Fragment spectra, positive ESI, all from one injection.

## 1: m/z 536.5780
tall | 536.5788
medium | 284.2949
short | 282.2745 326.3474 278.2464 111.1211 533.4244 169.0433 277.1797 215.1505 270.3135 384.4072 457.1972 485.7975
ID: Ion formula probably C36H74NO+. This scan alone may not settle the call. RT 11.4 min.

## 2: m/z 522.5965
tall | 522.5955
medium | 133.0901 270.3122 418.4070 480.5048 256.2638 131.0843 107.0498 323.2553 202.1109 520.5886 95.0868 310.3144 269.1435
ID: Ion formula probably C36H76N+. RT 9.5 min.

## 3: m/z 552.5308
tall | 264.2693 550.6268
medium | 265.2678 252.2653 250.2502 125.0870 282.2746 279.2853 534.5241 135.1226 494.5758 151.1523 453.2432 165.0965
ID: C35H70NO3+; most likely C35H69NO3 as [M+H]+. No structure assigned. Much of the strong signal is not assigned to this ion. RT 10.6 min.

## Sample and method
Sample origin: Pseudomonas aeruginosa
Acquired on: maXis
Sample metadata: treatment: bicarbonate; strain: PACF09
Data set: Bicarbonate and Pseudomonas 3D
Tags: 3D Microbial culture
